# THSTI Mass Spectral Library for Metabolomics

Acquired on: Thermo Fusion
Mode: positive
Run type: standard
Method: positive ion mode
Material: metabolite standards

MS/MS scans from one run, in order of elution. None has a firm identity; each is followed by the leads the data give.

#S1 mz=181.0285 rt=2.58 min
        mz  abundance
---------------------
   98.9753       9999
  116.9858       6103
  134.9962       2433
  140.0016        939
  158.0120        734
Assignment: Probably not a sample metabolite as such: calcium adduct ion, CaC6H9N2O2+.

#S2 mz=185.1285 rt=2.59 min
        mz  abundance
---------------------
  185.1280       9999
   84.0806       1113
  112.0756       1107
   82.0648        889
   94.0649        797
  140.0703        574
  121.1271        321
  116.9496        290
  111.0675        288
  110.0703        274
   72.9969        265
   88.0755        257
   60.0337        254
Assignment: C9H17N2O2+; most likely C9H16N2O2 as [M+H]+. No structure assigned.
Fragment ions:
  m/z 82.0648 C5H8N+
  m/z 84.0806 C5H10N+
  m/z 88.0755 C4H10NO+
  m/z 94.0649 C6H8N+
  m/z 112.0756 C6H10NO+
  m/z 140.0703 C7H10NO2+
  m/z 185.1280 C9H17N2O2+ precursor

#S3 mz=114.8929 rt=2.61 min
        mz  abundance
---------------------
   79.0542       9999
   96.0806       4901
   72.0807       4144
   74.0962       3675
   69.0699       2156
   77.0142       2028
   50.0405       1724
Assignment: Formula: undetermined. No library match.

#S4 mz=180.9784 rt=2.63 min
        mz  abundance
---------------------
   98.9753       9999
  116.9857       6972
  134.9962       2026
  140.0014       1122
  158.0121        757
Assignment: Reads as inorganic or metal-containing ion.

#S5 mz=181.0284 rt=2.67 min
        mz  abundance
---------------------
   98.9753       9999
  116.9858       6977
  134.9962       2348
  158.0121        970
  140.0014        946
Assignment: Probably not a sample metabolite as such: calcium adduct ion, CaC6H9N2O2+.

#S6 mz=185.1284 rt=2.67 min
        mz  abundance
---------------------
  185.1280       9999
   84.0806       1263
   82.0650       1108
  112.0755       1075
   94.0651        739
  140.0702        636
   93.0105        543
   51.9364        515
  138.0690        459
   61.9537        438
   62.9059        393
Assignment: C9H17N2O2+; most likely C9H16N2O2 as [M+H]+. No structure assigned.
Fragment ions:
  m/z 82.0650 C5H8N+
  m/z 84.0806 C5H10N+
  m/z 94.0651 C6H8N+
  m/z 112.0755 C6H10NO+
  m/z 140.0702 C7H10NO2+
  m/z 185.1280 C9H17N2O2+ precursor

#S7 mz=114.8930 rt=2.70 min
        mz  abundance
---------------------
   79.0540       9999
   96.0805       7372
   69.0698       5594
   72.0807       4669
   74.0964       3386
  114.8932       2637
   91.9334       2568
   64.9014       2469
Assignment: Formula: undetermined. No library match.

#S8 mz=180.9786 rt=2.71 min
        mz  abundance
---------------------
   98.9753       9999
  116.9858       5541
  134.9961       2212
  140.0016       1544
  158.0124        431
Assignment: Reads as inorganic or metal-containing ion.

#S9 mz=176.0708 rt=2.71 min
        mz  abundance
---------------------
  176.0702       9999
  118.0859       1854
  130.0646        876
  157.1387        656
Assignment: C10H10NO2+; most likely C10H9NO2 as [M+H]+. No structure assigned.

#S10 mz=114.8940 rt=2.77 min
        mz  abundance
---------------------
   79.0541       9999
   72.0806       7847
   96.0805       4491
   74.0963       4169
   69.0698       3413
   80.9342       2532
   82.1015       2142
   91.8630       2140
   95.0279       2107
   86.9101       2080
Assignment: Formula: undetermined. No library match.

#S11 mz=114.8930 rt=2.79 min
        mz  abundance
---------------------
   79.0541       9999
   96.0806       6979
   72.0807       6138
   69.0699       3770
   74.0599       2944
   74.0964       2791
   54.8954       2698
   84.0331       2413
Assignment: Formula: undetermined. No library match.

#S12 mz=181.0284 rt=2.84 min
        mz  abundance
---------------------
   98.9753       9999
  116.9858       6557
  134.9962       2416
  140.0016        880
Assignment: Probably not a sample metabolite as such: calcium adduct ion, CaC6H9N2O2+.

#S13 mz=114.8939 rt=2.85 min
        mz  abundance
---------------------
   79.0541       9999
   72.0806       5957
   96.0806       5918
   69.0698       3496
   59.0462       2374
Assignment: Formula: undetermined. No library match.

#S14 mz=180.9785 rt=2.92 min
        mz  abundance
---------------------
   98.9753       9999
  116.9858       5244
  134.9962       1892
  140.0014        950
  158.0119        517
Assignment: Reads as inorganic or metal-containing ion.

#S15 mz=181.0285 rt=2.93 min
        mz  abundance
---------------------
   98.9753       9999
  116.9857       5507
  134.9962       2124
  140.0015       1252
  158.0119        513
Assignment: Probably not a sample metabolite as such: calcium adduct ion, CaC6H9N2O2+.

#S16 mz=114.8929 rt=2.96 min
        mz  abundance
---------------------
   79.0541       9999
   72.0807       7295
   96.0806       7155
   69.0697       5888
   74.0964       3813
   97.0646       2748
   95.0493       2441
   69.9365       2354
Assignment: Formula: undetermined. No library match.
